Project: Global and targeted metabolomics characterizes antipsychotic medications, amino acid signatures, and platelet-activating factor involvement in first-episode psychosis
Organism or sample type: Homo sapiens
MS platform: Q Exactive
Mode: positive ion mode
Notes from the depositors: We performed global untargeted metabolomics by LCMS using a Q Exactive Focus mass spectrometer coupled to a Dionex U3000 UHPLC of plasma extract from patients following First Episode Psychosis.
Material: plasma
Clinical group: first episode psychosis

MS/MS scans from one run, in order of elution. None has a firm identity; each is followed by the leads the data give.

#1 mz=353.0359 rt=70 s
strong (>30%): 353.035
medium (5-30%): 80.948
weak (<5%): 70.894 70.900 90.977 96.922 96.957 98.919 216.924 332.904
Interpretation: Likely inorganic or metal-containing ion.

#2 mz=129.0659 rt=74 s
strong (>30%): 56.050 [C3H6N+ (loss of C2H3NO2)] 83.060 [C4H7N2+ (loss of CH2O2)]
medium (5-30%): 84.044 [C4H6NO+ (loss of CH3NO)] 129.066 [precursor]
weak (<5%): 54.034 84.064
Interpretation: C5H9N2O2+; most likely C5H8N2O2 as [M+H]+. No structure assigned. Class: Carboxylic acids and derivatives.
Chance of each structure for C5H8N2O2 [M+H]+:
- 2-Amino-4-cyanobutanoic acid, N#CCCC(N)C(=O)O (0.48)
- 1,2,5,6-tetrahydropyrimidine-6-carboxylic acid, O=C(O)C1CC=NCN1 (0.04)
- other (0.48)

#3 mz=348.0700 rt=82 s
strong (>30%): 136.062 [C5H6N5+ protonated adenine]
medium (5-30%): 56.965 97.028 [C5H5O2+] 348.070 [precursor]
weak (<5%): 55.029 67.029 72.081 92.024 [C4H2N3+] 98.984 118.086 119.035 [C5H3N4+] 137.046 137.067
Interpretation: Likely adenosine 5'-monophosphate, Nc1ncnc2c1ncn2C1OC(COP(=O)(O)O)C(O)C1O (C10H14N5O7P, [M+H]+). Class: Purine nucleotides.
Chance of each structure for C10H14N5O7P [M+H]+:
- adenosine 5'-monophosphate, Nc1ncnc2c1ncn2C1OC(COP(=O)(O)O)C(O)C1O (0.76)
- 2'-Adenylic acid, Nc1ncnc2c1ncn2C1OC(CO)C(O)C1OP(=O)(O)O (0.05)
- 3'-AMP, Nc1ncnc2c1ncn2C1OC(CO)C(OP(=O)(O)O)C1O (0.04)
- 7-(5-O-phosphono-ribofuranosyl)-7H-purin-2-amine, N=c1nc2ncn(C3OC(COP(=O)(O)O)C(O)C3O)c2c[nH]1 (0.03)
- other (0.12)

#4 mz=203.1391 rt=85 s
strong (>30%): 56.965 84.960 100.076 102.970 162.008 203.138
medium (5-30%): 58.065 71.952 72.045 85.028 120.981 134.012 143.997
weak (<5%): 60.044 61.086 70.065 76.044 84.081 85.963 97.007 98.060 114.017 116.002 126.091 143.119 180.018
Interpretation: Composition C9H19N2O3+; not identified further. A better scan would help confirm this. Some main peaks are unassigned, so the spectrum may be mixed.

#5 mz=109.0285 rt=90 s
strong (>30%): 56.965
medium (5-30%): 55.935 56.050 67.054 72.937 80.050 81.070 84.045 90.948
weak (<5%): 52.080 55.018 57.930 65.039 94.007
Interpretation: No confident match or formula.

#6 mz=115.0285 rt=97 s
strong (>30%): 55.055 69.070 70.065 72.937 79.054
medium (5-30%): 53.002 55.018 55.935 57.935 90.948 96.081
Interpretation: Small ions: 55.018 C3H3O+.

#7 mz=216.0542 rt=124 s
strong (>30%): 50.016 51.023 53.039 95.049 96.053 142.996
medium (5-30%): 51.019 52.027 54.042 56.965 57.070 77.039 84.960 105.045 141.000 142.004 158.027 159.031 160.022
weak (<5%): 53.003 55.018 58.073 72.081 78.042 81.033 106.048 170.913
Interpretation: Small ions: 105.045 C6H5N2+, 95.049 C6H7O+, 77.039 C6H5+, 57.070 C4H9+, 53.039 C4H5+, 51.023 C4H3+.

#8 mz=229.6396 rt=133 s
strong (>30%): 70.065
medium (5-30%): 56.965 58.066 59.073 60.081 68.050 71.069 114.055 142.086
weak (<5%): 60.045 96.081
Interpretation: Unknown.

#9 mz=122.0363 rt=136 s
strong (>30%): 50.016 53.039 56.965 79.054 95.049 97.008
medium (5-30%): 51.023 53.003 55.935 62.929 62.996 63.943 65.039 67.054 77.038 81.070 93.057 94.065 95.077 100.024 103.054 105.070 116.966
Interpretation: Small ions: 77.038 C6H5+, 65.039 C5H5+, 53.039 C4H5+, 51.023 C4H3+.

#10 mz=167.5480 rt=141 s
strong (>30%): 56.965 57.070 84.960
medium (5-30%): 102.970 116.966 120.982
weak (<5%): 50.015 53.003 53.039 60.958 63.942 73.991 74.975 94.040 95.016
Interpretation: Likely inorganic or metal-containing ion.

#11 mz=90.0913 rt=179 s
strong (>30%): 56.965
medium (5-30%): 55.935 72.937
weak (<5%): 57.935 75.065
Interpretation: Tentative composition C4H12NO+. Another ion of the same compound would help confirm this. Some main peaks are unassigned, so the spectrum may be mixed.

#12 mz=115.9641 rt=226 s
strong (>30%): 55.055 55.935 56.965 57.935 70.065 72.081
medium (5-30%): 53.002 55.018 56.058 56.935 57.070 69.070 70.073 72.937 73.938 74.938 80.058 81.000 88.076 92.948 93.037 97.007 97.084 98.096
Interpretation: Unknown.

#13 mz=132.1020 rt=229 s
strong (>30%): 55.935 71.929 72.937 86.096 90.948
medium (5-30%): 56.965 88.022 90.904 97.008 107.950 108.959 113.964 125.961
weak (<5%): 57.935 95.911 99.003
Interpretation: Composition C6H14NO2+; not identified further. Some main peaks are unassigned, so the spectrum may be mixed.

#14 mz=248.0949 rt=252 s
strong (>30%): 51.023 [C4H3+] 56.965 79.054 [C6H7+] 83.049 [C5H7O+] 95.049 [C6H7O+] 107.049 [C7H7O+] 231.069 [C10H15O4S+ (loss of NH3)]
medium (5-30%): 50.015 [C4H2+•] 53.003 [C3HO+] 53.039 [C4H5+] 55.055 [C4H7+] 55.935 67.054 [C5H7+] 81.034 [C5H5O+] 108.052 111.044 [C6H7O2+] 120.980 124.087 135.044 [C8H7O2+] 153.055 [C8H9O3+ (loss of C2H9NOS)] 171.065 [C8H11O4+ (loss of C2H7NS)] 232.072 248.094 [precursor]
weak (<5%): 55.018 84.960 102.970 125.060 [C7H9O2+] 224.928
Interpretation: C10H18NO4S+; most likely C10H14O4S as [M+NH4]+. No structure assigned.

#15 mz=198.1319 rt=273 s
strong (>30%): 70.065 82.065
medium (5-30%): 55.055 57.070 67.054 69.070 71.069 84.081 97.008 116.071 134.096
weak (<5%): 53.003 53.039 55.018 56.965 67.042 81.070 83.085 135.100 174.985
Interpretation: Tentative composition C10H17N2O2+. What was isolated is the M+1 isotope of that ion.

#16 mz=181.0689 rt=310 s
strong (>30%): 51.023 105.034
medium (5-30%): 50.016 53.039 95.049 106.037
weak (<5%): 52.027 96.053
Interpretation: Composition C9H10NO3+; not identified further. Class: Benzene and substituted derivatives. What was isolated is the M+1 isotope of that ion.

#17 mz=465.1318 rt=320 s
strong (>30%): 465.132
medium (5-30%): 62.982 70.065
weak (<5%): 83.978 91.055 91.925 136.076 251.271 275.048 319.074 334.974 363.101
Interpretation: Mass differences fit C6H10O4 to 319.074. Small ions: 136.076 C8H10NO+, 91.055 C7H7+, 70.065 C4H8N+. Possible markers: 70.065 (proline immonium).

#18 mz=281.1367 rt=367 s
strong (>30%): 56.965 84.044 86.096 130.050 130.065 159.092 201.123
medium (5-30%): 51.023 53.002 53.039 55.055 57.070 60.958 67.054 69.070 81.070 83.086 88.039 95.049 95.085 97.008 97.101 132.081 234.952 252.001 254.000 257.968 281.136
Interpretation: Small ions: 159.092 C10H11N2+, 132.081 C9H10N+, 130.065 C9H8N+, 130.050 C5H8NO3+, 97.101 C7H13+, 95.085 C7H11+, 95.049 C6H7O+, 88.039 C3H6NO2+, 86.096 C5H12N+, 84.044 C4H6NO+, 83.086 C6H11+, 81.070 C6H9+, 69.070 C5H9+, 67.054 C5H7+, 57.070 C4H9+, 55.055 C4H7+, 53.039 C4H5+, 51.023 C4H3+. Possible markers: 159.092 (tryptophan immonium), 130.065 (indole methylene), 86.096 (leucine or isoleucine immonium).

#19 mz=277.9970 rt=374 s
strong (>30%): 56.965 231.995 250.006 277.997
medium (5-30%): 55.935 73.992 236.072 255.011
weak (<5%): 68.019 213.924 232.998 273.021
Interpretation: Composition C9H7Cl2N5Na+; not identified further. Another ion of the same compound would help confirm this.
